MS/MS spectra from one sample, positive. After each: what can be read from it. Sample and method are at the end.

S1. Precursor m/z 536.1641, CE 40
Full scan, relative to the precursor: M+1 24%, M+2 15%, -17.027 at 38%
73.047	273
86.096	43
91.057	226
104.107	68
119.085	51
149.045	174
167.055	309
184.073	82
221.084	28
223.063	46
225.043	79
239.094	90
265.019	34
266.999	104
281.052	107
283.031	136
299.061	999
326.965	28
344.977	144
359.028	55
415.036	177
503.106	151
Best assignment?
By mass alone: 119.085 C9H11+, 104.107 C5H14NO+. Eluted at 104 s.

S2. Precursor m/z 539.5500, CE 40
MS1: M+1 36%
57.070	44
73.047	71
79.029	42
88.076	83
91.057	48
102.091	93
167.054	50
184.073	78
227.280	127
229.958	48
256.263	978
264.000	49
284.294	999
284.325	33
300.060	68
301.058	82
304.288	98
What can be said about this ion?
Best ion formula, uncertain: C34H71N2O2+. Eluted at 108 s.
Peak assignments: 284.294 C18H38NO+; 256.263 C16H34NO+; 102.091 C5H12NO+; 88.076 C4H10NO+; 57.070 C4H9+

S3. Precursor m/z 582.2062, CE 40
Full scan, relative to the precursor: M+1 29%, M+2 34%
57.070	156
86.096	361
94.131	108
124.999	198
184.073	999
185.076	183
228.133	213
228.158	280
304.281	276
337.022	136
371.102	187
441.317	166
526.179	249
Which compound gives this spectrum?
By mass alone: 86.096 C5H12N+, 57.070 C4H9+. Eluted at 103 s.

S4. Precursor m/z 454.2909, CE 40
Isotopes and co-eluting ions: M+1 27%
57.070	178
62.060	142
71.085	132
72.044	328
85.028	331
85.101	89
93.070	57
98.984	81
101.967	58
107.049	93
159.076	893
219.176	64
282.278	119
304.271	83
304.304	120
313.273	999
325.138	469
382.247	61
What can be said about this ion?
Likely formula C23H36N2O6 ([M+NH4]+, ion C23H40N3O6+). This scan alone may not settle the call. Eluted at 108 s.
Structure candidates for C23H36N2O6 [M+NH4]+, most likely first: CC(C)(C)c1cc(CCC(=O)OCCNC(=O)C(=O)NCCO)cc(C(C)(C)C)c1O (in silico): 18%; other: 82%
Peak assignments: 382.247 C23H32N3O2+ (loss of H8O4); 313.273 C19H37O3+; 282.278 C18H36NO+; 159.076 C6H11N2O3+; 107.049 C7H7O+; 93.070 C7H9+; 85.101 C6H13+; 85.028 C4H5O2+; 72.044 C3H6NO+; 71.085 C5H11+; 62.060 C2H8NO+; 57.070 C4H9+

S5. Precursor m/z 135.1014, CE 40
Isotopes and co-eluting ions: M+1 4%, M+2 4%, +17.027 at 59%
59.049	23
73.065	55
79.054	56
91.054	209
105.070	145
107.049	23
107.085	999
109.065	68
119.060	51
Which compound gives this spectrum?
Best ion formula, uncertain: C6H15O3+. Some main peaks are unassigned, so the spectrum may be mixed. Eluted at 109 s.

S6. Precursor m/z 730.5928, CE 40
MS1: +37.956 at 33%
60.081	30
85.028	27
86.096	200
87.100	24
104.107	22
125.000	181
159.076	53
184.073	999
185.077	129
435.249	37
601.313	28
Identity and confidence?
Likely the lipid SM 36:2;O2 (C41H81N2O6P, [M+H]+). The selected precursor is its M+1 isotope peak. Eluted at 105 s.

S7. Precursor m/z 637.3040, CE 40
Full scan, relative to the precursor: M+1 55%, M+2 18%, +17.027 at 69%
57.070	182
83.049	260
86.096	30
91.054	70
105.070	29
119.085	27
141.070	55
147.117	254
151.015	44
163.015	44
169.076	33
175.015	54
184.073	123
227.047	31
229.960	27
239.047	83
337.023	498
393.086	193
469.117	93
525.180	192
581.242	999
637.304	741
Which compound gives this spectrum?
Best ion formula, uncertain: C33H51O8P2+. Eluted at 105 s.
Structure candidates for C33H50O8P2 [M+H]+, most likely first: CC(C)(C)c1ccc(OP2(=O)OCC3(CO2)COP(=O)(Oc2ccc(C(C)(C)C)cc2C(C)(C)C)OC3)c(C(C)(C)C)c1: 49%; other: 51%
Peak assignments: 637.304 C33H51O8P2+ (precursor); 581.242 C29H43O8P2+ (loss of C4H8); 525.180 C25H35O8P2+; 469.117 C21H27O8P2+; 393.086 C15H23O8P2+; 337.023 C11H15O8P2+; 239.047 C11H12O4P+; 184.073 C9H12O4+•; 175.015 C6H8O4P+; 163.015 C5H8O4P+; 151.015 C4H8O4P+; 147.117 C11H15+; 141.070 C11H9+; 91.054 C7H7+; 83.049 C5H7O+; 57.070 C4H9+

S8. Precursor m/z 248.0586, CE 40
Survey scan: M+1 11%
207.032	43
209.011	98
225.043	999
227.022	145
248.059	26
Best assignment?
Likely siloxane background ion. Eluted at 103 s.

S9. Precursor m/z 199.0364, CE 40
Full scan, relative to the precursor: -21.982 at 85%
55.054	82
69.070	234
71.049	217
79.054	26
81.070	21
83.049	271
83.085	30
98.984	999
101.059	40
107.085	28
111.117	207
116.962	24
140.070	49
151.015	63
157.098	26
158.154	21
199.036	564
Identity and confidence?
Likely formula C5H11O6P ([M+H]+, ion C5H12O6P+). Eluted at 108 s.
Structure candidates, most likely first: 2-C-Methylerythritol 4-phosphate, CC(O)(CO)C(O)COP(=O)(O)O as [M+H-H2O]+: 6%; CC1(CO)OP(=O)(O)OCC1O as [M+H]+: 5%; O=P1(O)OCC(CO)(CO)CO1 as [M+H]+: 4%; O=P(O)(O)OCC1(CO)COC1 as [M+H]+ (in silico): 3%; other: 82%
Peak assignments: 199.036 C5H12O6P+ (precursor); 151.015 C4H8O4P+ (loss of CH4O2); 98.984 H4O4P+; 83.049 C5H7O+; 71.049 C4H7O+; 69.070 C5H9+; 55.054 C4H7+

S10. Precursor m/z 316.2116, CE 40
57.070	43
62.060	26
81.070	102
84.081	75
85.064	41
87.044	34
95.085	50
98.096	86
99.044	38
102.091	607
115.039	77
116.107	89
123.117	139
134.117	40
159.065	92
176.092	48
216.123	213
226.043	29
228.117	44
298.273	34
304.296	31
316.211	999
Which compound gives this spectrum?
[M+H]+ of C16H29NO5; a weak lead is COC(=O)CCC(=O)OCCN1C(C)(C)CC(O)CC1(C)C or something close to it. Eluted at 104 s.
Structure candidates for C16H29NO5 [M+H]+, most likely first: COC(=O)CCC(=O)OCCN1C(C)(C)CC(O)CC1(C)C: 28%; C=C(CC(=O)OC)OOCCN1C(C)(C)CC(O)CC1(C)C: 14%; CC1(C)CC(O)CC(C)(C)N1CCOC(=O)CCCC(=O)O (in silico): 6%; other: 52%
Peak assignments: 316.211 C16H30NO5+ (precursor); 216.123 C10H18NO4+; 176.092 C7H14NO4+; 159.065 C7H11O4+; 134.117 C6H16NO2+; 123.117 C9H15+; 116.107 C6H14NO+; 115.039 C5H7O3+; 102.091 C5H12NO+; 99.044 C5H7O2+; 98.096 C6H12N+; 95.085 C7H11+; 87.044 C4H7O2+; 85.064 C5H9O+; 84.081 C5H10N+; 81.070 C6H9+; 62.060 C2H8NO+; 57.070 C4H9+

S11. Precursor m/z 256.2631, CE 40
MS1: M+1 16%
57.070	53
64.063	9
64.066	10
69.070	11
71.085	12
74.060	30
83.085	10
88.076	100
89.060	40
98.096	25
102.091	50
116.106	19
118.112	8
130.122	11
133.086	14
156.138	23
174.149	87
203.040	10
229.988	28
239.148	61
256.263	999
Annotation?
[M+H]+ of C16H33NO; a weak lead is Palmitamide, CCCCCCCCCCCCCCCC(N)=O or something close to it. Eluted at 107 s.
Structure candidates for C16H33NO [M+H]+, most likely first: Palmitamide, CCCCCCCCCCCCCCCC(N)=O: 38%; other: 62%
Peak assignments: 256.263 C16H34NO+ (precursor); 156.138 C9H18NO+; 130.122 C7H16NO+; 116.106 C6H14NO+; 102.091 C5H12NO+; 98.096 C6H12N+; 88.076 C4H10NO+; 83.085 C6H11+; 74.060 C3H8NO+; 71.085 C5H11+; 69.070 C5H9+; 57.070 C4H9+

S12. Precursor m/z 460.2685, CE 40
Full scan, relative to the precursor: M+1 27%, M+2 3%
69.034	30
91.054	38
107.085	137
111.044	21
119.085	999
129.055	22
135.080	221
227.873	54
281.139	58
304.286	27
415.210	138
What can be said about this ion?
Mass differences fit C2H7N to 415.210. Candidate ion formulas, none certain: C26H38NO6+, score 0.88. Under C26H38NO6+: main product ions: 415.210 C24H31O6+, 281.139 C15H21O5+, 135.080 C9H11O+, 119.085 C9H11+, 107.085 C8H11+. Eluted at 103 s.

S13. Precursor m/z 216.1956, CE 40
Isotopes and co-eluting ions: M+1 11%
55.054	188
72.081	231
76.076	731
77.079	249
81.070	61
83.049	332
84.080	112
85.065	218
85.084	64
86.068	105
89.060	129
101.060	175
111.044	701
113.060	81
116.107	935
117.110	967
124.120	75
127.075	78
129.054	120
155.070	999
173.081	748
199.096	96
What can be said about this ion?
Likely formula C12H25NO2 ([M+H]+, ion C12H26NO2+). Eluted at 106 s.

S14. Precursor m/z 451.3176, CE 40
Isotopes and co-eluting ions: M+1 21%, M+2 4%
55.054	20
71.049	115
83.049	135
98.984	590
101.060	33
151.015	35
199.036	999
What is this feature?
Candidate ion formulas, none certain: C23H48O6P+, score 0.88. Top candidate: [M+H]+ of C23H47O6P. Under C23H48O6P+: main product ions: 199.036 C5H12O6P+, 98.984 H4O4P+, 83.049 C5H7O+, 71.049 C4H7O+. Eluted at 103 s.

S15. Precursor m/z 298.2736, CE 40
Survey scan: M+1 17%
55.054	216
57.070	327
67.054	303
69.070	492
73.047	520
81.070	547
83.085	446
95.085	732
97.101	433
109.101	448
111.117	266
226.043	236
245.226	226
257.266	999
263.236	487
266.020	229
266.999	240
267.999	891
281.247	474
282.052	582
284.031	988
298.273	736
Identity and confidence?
Best ion formula, uncertain: C18H36NO2+. Eluted at 107 s.
Peak assignments: 298.273 C18H36NO2+ (precursor); 281.247 C18H33O2+ (loss of NH3); 263.236 C18H31O+ (loss of H2O + NH3); 245.226 C18H29+ (loss of 2 H2O + NH3); 111.117 C8H15+; 109.101 C8H13+; 97.101 C7H13+; 95.085 C7H11+; 83.085 C6H11+; 81.070 C6H9+; 69.070 C5H9+; 67.054 C5H7+; 57.070 C4H9+; 55.054 C4H7+

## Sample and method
Mass spectrometer: Thermo Q Exactive HF-X Orbitrap
Method: data-dependent MS/MS, positive mode
Run type: pooled QC
Run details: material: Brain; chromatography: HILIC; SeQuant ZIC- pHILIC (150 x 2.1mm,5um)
Study: Balancing brain metabolic states during sickness and recovery sleep
